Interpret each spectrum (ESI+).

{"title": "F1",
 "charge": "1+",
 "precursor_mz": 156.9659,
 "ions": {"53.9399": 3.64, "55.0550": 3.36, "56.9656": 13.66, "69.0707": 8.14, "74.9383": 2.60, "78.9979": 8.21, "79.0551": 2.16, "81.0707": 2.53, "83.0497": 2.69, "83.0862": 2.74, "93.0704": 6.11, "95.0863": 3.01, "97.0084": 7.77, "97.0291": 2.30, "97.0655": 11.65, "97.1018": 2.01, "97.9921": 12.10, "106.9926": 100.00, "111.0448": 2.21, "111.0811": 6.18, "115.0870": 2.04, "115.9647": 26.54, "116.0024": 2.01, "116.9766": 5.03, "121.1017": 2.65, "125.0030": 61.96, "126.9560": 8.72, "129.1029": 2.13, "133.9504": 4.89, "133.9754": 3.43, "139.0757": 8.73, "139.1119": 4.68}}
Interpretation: Not annotated. Observed at 58 s.

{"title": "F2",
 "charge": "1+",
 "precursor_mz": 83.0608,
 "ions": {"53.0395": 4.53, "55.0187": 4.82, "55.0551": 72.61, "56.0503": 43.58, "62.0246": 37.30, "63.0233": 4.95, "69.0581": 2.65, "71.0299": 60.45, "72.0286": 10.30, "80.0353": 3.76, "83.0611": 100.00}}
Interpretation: Neutral losses: HCN to 56.0503. Observed at 51 s.

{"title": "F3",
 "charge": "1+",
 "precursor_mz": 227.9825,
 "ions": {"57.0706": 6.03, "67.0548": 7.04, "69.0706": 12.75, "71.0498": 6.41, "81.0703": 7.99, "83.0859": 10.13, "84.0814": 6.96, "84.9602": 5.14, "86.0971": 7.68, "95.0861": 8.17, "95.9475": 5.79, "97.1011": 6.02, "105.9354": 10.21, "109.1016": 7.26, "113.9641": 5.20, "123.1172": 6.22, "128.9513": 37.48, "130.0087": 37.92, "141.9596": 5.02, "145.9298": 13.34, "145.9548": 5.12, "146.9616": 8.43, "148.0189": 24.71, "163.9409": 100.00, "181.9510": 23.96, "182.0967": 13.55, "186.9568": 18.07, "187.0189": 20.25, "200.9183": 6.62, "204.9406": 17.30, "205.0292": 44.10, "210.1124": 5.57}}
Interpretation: No confident match or formula. Observed at 59 s.

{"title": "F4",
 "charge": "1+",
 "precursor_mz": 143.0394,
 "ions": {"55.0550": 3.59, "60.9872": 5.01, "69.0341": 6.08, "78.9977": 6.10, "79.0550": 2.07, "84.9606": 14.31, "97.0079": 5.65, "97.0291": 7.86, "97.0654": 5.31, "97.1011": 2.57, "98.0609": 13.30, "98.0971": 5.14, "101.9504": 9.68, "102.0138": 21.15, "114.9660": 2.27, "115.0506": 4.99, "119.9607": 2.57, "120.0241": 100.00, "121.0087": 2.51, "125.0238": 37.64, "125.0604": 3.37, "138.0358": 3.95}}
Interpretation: Fragments with one fitting formula: 98.0609 C5H8NO+, 97.0654 C6H9O+, 69.0341 C4H5O+. Observed at 60 s.

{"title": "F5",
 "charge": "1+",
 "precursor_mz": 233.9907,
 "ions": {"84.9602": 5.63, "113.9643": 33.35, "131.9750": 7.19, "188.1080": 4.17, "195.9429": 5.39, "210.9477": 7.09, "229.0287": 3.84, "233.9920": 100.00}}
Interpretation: Reads as inorganic or metal-containing ion. Confidence 0.65. Observed at 50 s.

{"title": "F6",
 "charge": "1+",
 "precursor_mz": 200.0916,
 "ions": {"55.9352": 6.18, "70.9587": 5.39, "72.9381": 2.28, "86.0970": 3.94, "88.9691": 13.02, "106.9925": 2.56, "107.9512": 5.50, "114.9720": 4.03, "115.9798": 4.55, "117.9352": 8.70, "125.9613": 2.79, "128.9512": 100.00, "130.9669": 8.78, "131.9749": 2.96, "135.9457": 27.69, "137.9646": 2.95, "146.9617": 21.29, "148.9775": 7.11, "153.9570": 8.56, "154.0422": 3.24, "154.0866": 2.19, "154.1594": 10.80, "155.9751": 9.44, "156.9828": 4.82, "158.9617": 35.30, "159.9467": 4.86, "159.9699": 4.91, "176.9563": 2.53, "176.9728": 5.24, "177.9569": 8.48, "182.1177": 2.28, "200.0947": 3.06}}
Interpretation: Reads as inorganic or metal-containing ion. Confidence 0.80. Observed at 47 s.

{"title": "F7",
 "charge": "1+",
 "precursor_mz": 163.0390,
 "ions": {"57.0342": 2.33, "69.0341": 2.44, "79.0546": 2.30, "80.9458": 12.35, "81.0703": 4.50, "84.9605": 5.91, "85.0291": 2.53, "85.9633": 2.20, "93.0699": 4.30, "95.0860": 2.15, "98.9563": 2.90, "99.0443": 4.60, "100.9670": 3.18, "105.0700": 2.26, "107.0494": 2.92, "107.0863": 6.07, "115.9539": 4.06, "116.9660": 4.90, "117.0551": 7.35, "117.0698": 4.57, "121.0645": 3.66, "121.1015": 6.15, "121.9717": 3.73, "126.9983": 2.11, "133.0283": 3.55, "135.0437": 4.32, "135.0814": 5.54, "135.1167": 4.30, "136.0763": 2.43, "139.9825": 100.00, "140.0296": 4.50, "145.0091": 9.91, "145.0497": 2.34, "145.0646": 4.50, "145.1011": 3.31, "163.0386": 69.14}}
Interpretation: Ion formula probably C9H7O3+. Observed at 51 s.

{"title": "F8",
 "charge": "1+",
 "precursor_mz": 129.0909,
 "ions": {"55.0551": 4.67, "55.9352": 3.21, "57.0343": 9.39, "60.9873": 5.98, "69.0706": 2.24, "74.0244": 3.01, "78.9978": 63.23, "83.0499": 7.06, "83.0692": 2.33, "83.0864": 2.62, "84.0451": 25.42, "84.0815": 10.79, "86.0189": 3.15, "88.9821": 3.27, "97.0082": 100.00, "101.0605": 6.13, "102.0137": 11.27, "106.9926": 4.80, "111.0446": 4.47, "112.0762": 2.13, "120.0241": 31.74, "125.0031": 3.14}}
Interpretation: Fragments with one fitting formula: 101.0605 C5H9O2+, 84.0815 C5H10N+, 84.0451 C4H6NO+, 83.0499 C5H7O+. Often a marker: 84.0451 (glutamate or glutamine fragment); isomers are possible. Observed at 56 s.

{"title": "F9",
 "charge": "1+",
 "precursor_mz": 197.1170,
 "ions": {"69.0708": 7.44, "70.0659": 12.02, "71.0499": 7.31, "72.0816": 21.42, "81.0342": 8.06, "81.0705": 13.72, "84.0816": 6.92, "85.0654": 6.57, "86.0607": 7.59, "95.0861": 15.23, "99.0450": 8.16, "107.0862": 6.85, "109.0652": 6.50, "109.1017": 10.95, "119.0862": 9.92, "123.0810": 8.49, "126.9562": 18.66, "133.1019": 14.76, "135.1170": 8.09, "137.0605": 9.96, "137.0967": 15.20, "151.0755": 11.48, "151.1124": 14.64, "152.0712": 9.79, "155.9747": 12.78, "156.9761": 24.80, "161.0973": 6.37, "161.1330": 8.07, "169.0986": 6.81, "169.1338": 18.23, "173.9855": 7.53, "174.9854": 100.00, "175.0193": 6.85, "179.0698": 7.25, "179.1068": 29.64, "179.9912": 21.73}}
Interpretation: Neutral losses: H2O to 179.1068, CH2O2 to 151.1124, C2H4O2 to 137.0967, CH2O2 + H2O to 133.1019. Fragments with one fitting formula: 151.1124 C10H15O+, 137.0967 C9H13O+, 137.0605 C8H9O2+, 133.1019 C10H13+, 119.0862 C9H11+, 109.1017 C8H13+, 95.0861 C7H11+, 81.0705 C6H9+. Observed at 56 s.

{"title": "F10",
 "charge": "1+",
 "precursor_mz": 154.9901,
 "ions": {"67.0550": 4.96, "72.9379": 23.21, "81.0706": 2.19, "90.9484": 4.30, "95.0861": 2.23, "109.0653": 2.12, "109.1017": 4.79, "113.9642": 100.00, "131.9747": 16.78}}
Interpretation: Reads as inorganic or metal-containing ion. Confidence 0.80. Observed at 54 s.

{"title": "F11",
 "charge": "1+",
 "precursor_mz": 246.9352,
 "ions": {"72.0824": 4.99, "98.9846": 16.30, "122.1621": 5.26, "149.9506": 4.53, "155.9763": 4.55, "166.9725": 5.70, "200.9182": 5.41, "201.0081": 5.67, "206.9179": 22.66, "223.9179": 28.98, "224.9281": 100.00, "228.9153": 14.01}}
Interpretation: Reads as inorganic or metal-containing ion. Confidence 0.65. Observed at 54 s.

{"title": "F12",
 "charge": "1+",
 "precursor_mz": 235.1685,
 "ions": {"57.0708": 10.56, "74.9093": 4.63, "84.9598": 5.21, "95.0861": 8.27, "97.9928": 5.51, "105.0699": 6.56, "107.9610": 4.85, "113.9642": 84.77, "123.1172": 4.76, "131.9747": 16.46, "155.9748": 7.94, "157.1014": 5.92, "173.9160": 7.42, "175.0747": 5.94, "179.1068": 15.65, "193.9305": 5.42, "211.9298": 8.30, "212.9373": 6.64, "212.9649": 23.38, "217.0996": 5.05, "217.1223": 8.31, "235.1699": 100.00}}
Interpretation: Neutral losses: C4H8 to 179.1068. Ion formula probably C15H23O2+. This spectrum alone may not be enough to confirm it. Observed at 51 s.

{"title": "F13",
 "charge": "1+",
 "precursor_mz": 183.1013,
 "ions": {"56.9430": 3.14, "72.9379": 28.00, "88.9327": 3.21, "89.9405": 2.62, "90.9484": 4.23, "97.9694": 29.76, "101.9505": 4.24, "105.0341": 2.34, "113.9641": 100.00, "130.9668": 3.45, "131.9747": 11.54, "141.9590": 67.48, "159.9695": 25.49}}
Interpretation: Reads as inorganic or metal-containing ion. Confidence 0.80. Observed at 49 s.

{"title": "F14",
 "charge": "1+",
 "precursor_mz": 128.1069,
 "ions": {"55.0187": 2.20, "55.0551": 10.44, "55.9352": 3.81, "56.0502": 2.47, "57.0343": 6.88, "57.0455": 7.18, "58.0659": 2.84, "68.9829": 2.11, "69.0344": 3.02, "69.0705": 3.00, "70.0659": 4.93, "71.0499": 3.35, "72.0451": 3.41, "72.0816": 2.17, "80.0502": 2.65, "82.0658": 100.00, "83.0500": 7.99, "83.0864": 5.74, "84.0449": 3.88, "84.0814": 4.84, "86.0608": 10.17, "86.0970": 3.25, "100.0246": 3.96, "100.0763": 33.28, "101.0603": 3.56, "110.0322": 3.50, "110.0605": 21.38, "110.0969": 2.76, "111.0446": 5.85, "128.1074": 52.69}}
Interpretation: Neutral losses: C2H4 to 100.0763, C3H6 to 86.0608, C2H6O to 82.0658. Ion C7H14NO+, likely [M+H]+ of C7H13NO; structure open. Confidence 0.77. Observed at 58 s.

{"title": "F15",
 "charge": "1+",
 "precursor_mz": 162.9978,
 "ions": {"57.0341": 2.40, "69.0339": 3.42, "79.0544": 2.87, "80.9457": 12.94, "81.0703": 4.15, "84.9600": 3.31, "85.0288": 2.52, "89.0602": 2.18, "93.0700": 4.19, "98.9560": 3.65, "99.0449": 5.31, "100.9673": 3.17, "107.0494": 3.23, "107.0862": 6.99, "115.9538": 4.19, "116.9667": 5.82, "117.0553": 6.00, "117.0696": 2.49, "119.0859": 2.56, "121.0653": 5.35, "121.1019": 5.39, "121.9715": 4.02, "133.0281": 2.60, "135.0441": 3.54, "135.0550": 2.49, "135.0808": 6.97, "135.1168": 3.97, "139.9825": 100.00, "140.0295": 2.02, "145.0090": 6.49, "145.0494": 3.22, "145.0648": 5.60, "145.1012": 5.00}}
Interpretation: Unknown. Observed at 56 s.

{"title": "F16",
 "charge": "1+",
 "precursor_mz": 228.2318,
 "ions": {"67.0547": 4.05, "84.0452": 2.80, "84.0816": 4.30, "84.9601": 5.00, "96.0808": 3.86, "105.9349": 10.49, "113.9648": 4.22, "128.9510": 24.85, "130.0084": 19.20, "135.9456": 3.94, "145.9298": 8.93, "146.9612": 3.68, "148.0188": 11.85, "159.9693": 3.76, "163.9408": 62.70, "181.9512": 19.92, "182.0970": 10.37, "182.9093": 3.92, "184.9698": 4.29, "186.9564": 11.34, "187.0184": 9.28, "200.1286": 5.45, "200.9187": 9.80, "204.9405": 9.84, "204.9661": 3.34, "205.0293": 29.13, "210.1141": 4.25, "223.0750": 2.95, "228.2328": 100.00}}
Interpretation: Ion formula probably C14H30NO+. This spectrum alone may not be enough to confirm it. Some main peaks are unassigned, so the spectrum may be mixed. Observed at 54 s.

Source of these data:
Source given for the study: cereal vinegar sediment (food)
Acquired on: Q Exactive HF-X
Sample: extract: 80% methanol; method: positive mode, HSS T3, Q Exactive HF-X; material: cereal vinegar sediment
Study: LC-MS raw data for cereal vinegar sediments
